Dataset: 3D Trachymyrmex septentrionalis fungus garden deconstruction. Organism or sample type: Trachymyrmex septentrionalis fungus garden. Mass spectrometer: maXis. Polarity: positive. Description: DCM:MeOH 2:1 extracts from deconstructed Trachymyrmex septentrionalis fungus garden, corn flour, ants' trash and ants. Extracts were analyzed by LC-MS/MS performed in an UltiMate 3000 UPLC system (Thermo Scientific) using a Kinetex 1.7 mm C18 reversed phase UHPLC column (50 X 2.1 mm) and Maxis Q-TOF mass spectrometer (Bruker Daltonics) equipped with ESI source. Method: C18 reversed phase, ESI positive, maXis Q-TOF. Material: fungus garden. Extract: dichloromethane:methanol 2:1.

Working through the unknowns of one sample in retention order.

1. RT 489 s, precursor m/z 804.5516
BIG PEAKS	146.983 [C2H5NaO4P+] 621.485 745.476 [C41H71NaO8P+ (loss of C3H9N)] 804.551 [precursor]
MID-SIZE PEAKS	599.503 600.507 622.485 746.480
SMALL PEAKS	263.240 465.242 601.512 623.501 747.486
Result: Tentatively the lipid PC 36:4 (C44H80NO8P, [M+Na]+).

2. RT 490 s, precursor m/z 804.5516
BIG PEAKS	146.982 [C2H5NaO4P+] 621.487 804.554 [precursor]
MID-SIZE PEAKS	599.502 622.485 745.476 [C41H71NaO8P+ (loss of C3H9N)] 746.481
SMALL PEAKS	164.992 [C2H7NaO5P+] 184.072 263.241 465.231 600.506 623.499 747.494 [C41H73NaO8P+ (loss of C3H7N)]
Result: Tentatively the lipid PC 36:4 (C44H80NO8P, [M+Na]+).

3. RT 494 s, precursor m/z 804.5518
BIG PEAKS	146.983 [C2H5NaO4P+] 621.487
MID-SIZE PEAKS	599.504 622.486 745.479 [C41H71NaO8P+ (loss of C3H9N)] 746.482 804.550 [precursor]
SMALL PEAKS	164.991 184.073 263.238 [C18H31O+] 465.237 600.508 623.499 747.487
Result: Tentatively the lipid PC 36:4 (C44H80NO8P, [M+Na]+).

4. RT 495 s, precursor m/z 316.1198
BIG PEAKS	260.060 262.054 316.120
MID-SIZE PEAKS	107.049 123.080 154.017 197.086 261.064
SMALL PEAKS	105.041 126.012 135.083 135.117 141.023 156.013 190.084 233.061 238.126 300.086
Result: Losses from the precursor: C4H8 to 260.060. Small ions: 135.117 C10H15+.

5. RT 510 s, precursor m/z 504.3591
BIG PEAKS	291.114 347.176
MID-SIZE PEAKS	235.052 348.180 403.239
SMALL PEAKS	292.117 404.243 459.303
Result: Tentative composition C30H51NO3P+. A better scan would help confirm this.

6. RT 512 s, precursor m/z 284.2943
BIG PEAKS	284.295 [precursor]
MID-SIZE PEAKS	266.285 [C18H36N+ (loss of H2O)]
SMALL PEAKS	95.075 97.104 98.098 109.104 111.103 112.112 [C7H14N+ (loss of C11H24O)] 114.090 140.144 [C9H18N+ (loss of C9H20O)] 168.180 198.219 210.216 224.234 238.252 239.249 252.268 [C17H34N+ (loss of CH4O)] 267.290
Result: Likely formula C18H37NO ([M+H]+, ion C18H38NO+). A better scan would help confirm this.

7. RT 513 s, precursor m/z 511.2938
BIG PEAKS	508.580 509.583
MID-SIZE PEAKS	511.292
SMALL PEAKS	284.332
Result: The ion is C29H45NaO4P+. Another ion of the same compound would help confirm this. Some main peaks are unassigned, so the spectrum may be mixed.

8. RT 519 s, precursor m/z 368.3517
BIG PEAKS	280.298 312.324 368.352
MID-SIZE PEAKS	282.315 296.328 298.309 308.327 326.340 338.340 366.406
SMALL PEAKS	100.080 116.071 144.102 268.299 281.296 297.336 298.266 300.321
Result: Tentative composition C23H46NO2+. A better scan would help confirm this.

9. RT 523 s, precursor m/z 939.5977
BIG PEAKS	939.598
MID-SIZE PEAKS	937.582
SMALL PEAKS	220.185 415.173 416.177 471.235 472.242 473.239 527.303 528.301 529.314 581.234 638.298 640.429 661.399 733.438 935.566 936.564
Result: Tentative composition C56H84NaO10+. Another ion of the same compound would help confirm this.

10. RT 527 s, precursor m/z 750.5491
BIG PEAKS	750.548 [precursor]
SMALL PEAKS	320.256 [C18H35NNaO2+] 496.325
Result: Likely the lipid HexCer 35:2;O3 (C41H77NO9, [M+Na]+).

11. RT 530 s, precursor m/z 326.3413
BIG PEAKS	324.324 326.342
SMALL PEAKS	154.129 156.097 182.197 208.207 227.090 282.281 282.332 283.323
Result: Tentative composition C21H44NO+. A better scan would help confirm this.

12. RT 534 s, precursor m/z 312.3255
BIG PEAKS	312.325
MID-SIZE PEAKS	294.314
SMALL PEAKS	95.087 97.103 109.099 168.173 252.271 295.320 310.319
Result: Tentative composition C20H42NO+. A better scan would help confirm this.

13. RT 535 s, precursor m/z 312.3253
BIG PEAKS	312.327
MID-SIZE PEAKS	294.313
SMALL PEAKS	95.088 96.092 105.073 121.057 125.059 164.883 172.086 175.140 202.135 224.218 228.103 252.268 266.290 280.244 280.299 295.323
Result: The ion is C20H42NO+.

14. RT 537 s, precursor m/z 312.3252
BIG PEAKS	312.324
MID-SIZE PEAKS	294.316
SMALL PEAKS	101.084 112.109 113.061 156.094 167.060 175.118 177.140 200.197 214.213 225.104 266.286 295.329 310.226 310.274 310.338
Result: Losses from the precursor: H2O to 294.316, C2H6O to 266.286. Candidate ion formulas, none certain: C20H42NO+ 0.77. If right, neutral C20H41NO, [M+H]+. Under C20H42NO+: fragments: 294.316 C20H40N+, 266.286 C18H36N+.

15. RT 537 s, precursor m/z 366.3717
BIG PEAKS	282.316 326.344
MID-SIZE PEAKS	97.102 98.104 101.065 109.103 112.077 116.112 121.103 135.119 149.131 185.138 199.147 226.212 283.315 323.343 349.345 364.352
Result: Tentative composition C24H48NO+.

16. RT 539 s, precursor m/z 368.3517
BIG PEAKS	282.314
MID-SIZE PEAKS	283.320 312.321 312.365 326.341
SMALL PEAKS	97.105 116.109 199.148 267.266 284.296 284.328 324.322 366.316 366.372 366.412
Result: The ion is C23H46NO2+. A better scan would help confirm this.

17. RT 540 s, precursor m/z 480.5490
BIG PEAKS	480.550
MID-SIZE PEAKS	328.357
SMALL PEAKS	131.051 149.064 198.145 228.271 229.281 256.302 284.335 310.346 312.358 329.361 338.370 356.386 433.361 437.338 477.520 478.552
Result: Tentative composition C33H70N+.

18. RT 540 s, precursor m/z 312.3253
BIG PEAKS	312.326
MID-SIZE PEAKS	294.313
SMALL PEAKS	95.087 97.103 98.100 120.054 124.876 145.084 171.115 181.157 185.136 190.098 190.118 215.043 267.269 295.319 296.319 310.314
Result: The ion is C20H42NO+.

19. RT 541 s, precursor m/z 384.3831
BIG PEAKS	296.295 [C19H38NO+ (loss of C5H12O)]
MID-SIZE PEAKS	142.157 156.177 170.190 [C11H24N+] 184.208 [C12H26N+] 198.220 212.197 212.240 [C14H30N+ (loss of C10H20O2)] 240.266 254.277 280.302 [C19H38N+ (loss of C5H12O2)] 282.273 282.312 297.298 298.310 [C19H40NO+ (loss of C5H10O)] 314.312 338.376 366.375 [C24H48NO+ (loss of H2O)]
Result: The ion is C24H50NO2+. A better scan would help confirm this.

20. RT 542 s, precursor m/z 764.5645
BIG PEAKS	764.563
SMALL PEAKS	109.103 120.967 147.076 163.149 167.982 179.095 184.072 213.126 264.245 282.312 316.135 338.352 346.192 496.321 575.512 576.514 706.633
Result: Small ions: 163.149 C12H19+, 147.076 C5H11N2O3+.

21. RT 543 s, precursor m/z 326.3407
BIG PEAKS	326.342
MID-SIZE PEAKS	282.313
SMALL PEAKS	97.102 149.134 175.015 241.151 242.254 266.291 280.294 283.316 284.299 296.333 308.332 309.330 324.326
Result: Tentative composition C21H44NO+.

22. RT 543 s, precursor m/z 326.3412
BIG PEAKS	326.342 [precursor]
MID-SIZE PEAKS	282.315 [C19H40N+ (loss of C2H4O)]
SMALL PEAKS	110.094 228.071 283.320 324.327
Result: Tentative composition C21H44NO+. A better scan would help confirm this.

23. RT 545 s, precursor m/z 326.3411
BIG PEAKS	282.316 [C19H40N+ (loss of C2H4O)] 326.342 [precursor]
MID-SIZE PEAKS	283.320
SMALL PEAKS	123.043 150.010 153.060 153.097 165.092 171.019 185.136 221.116 251.911 281.078 310.314
Result: Tentative composition C21H44NO+.

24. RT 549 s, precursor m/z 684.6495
BIG PEAKS	264.267 282.279 [C18H36NO+] 300.290 [C18H38NO2+] 666.639 [C42H84NO4+ (loss of H2O)]
MID-SIZE PEAKS	252.270 [C17H34N+] 265.253 [C18H33O+] 283.282 648.626 667.647
SMALL PEAKS	270.279 [C17H36NO+] 301.291 318.300 [C18H40NO3+] 384.385 [C24H50NO2+] 684.654 [precursor]
Result: Tentatively the lipid Cer 42:0;O4 (C42H85NO5, [M+H]+).

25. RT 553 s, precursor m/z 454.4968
BIG PEAKS	300.326 [C19H42NO+ (loss of C11H22)] 452.518
MID-SIZE PEAKS	301.328
SMALL PEAKS	282.315 [C19H40N+ (loss of C11H24O)]
Result: Tentative composition C30H64NO+.
